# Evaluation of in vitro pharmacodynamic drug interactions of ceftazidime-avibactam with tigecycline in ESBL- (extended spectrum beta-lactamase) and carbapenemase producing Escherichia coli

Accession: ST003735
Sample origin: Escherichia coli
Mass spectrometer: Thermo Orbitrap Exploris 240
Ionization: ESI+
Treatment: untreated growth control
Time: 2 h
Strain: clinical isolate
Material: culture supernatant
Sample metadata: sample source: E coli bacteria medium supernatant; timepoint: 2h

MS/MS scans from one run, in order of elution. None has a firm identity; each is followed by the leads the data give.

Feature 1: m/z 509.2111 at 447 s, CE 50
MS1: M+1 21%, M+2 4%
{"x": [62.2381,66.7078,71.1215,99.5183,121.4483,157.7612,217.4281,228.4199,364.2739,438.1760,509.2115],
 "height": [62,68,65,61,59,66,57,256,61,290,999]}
Best ion formula, uncertain: C23H30N6NaO6+. A better scan would help confirm this.

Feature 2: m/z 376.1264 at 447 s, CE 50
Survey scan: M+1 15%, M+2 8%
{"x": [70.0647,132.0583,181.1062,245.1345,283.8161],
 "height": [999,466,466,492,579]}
The ion is C16H23KN3O5+. This ion alone may not settle the call.

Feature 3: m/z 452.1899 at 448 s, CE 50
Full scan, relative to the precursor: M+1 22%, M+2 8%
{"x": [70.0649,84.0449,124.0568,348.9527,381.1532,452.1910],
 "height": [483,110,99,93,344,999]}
[M+K]+ of C18H31N5O6; a weak lead is CC(N)C(=O)NC(C(=O)NCC(=O)N1CCCC1C(=O)NC(C)C(=O)O)C(C)C or something close to it. Likely class: Polypeptides. This ion alone may not settle the call.
Peak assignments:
  70.0649 = C4H8N+
  84.0449 = C4H6NO+
  381.1532 = C15H26KN4O5+ (C3H5NO lost)
  452.1910 = C18H31KN5O6+ precursor

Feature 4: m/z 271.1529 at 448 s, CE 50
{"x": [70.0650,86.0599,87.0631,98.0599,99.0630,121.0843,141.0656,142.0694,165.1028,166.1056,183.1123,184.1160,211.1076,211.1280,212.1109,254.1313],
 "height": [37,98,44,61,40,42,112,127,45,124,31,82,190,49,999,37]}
Fragments with one fitting formula: 98.0599 C5H8NO+, 86.0599 C4H8NO+. The spectrum may be mixed.

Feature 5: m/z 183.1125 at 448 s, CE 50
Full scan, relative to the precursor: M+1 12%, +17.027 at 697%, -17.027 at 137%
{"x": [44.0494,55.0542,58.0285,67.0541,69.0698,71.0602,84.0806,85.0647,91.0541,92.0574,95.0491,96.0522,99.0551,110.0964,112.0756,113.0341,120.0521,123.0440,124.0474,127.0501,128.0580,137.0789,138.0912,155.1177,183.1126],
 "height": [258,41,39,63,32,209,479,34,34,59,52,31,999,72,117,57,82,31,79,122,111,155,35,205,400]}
C9H15N2O2+; most likely C9H14N2O2 as [M+H]+. No structure assigned. Likely class: Carboxylic acids and derivatives.
Peak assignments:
  44.0494 = C2H6N+ (C7H9NO2 lost)
  55.0542 = C4H7+ (C5H8N2O2 lost)
  67.0541 = C5H7+ (C4H8N2O2 lost)
  71.0602 = C3H7N2+ (C6H8O2 lost)
  84.0806 = C5H10N+ (C4H5NO2 lost)
  95.0491 = C6H7O+ (C3H8N2O lost)
  99.0551 = C4H7N2O+ (C5H8O lost)
  110.0964 = C7H12N+ (C2H3NO2 lost)
  112.0756 = C6H10NO+ (C3H5NO lost)
  113.0341 = C4H5N2O2+ (C5H10 lost)
  127.0501 = C5H7N2O2+ (C4H8 lost)
  155.1177 = C8H15N2O+ (CO lost)
  183.1126 = C9H15N2O2+ precursor

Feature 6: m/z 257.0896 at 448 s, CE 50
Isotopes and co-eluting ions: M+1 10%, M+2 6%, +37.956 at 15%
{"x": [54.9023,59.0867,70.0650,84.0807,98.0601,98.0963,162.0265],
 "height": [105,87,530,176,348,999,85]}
C9H18KN2O4+; most likely C9H18N2O4 as [M+K]+. No structure assigned. Likely class: Carboxylic acids and derivatives. This ion alone may not settle the call.
Peak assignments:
  70.0650 = C4H8N+ (C5H10KNO4 lost)
  84.0807 = C5H10N+ (C4H8KNO4 lost)
  98.0601 = C5H8NO+ (C4H10KNO3 lost)
  98.0963 = C6H12N+ (C3H6KNO4 lost)

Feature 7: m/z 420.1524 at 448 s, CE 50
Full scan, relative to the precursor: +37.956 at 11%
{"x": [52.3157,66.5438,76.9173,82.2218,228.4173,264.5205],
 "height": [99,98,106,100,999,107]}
The ion is C18H27KN3O6+. This ion alone may not settle the call. Much of the strong signal is not assigned to this ion.

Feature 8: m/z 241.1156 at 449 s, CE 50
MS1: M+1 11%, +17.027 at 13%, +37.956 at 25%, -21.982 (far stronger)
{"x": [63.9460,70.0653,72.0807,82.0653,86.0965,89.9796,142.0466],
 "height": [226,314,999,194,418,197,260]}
C9H18N2NaO4+; most likely C9H18N2O4 as [M+Na]+. No structure assigned. Likely class: Carboxylic acids and derivatives.
Peak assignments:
  70.0653 = C4H8N+ (C5H10NNaO4 lost)
  72.0807 = C4H10N+ (C5H8NNaO4 lost)
  82.0653 = C5H8N+ (C4H10NNaO4 lost)
  86.0965 = C5H12N+ (C4H6NNaO4 lost)
  142.0466 = C4H9NNaO3+ (C5H9NO lost)

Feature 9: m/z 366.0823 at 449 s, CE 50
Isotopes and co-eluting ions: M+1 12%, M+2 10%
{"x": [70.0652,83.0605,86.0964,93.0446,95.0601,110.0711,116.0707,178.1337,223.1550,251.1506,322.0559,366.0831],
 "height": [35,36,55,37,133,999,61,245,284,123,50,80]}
Fragments with one fitting formula: 116.0707 C5H10NO2+, 110.0711 C5H8N3+, 95.0601 C5H7N2+, 86.0964 C5H12N+. Often a marker: 110.0711 (histidine immonium); isomers are possible.

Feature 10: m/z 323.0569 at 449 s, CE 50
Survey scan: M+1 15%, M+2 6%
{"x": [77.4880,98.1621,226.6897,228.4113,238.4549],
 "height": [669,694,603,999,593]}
The ion is C11H16KN4O3S+. This ion alone may not settle the call. Much of the strong signal is not assigned to this ion.

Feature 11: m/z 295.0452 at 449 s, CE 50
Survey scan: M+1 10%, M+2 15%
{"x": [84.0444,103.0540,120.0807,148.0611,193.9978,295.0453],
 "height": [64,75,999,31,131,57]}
Fragments with one fitting formula: 103.0540 C8H7+, 84.0444 C4H6NO+.

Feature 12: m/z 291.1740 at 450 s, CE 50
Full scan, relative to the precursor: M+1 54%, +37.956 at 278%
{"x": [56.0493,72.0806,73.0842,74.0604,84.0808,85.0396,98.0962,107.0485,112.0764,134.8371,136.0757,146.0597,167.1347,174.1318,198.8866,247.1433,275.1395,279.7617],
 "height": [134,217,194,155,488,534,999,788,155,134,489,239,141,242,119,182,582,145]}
[M+H]+ of C12H23N3O5; a weak lead is Thr-Val-Ala, CC(NC(=O)C(NC(=O)C(N)C(C)O)C(C)C)C(=O)O or something close to it. What was isolated is the M+1 isotope of that ion.

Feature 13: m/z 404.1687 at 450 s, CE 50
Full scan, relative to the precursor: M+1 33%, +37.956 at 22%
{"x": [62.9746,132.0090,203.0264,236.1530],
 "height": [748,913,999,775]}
[M+K]+ of C17H27N5O4; a weak lead is CC(C)CC(NC(=O)C(N)Cc1cnc[nH]1)C(=O)N1CCCC1C(=O)O or something close to it. Likely class: Carboxylic acids and derivatives. This ion alone may not settle the call.
Peak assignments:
  132.0090 = C5H5KN2+•
  203.0264 = C13H8K+
  236.1530 = C11H23KN3+ (C6H4N2O4 lost)

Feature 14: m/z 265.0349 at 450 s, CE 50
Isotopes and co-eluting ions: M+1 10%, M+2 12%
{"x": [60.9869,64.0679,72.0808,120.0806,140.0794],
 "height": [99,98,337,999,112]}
Not annotated.

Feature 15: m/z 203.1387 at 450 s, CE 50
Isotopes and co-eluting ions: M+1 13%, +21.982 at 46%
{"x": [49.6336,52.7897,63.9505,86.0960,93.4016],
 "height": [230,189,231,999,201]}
C9H19N2O3+; most likely C9H18N2O3 as [M+H]+. No structure assigned. Likely class: Carboxylic acids and derivatives. A better scan would help confirm this.
Chance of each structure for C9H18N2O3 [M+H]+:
  Ala-Ile, CCC(C)C(NC(=O)C(C)N)C(=O)O, p=22%
  Ala-Leu, CC(C)CC(NC(=O)C(C)N)C(=O)O, p=4%
  none of these, p=74%
Peak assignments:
  86.0960 = C5H12N+ (C4H7NO3 lost)
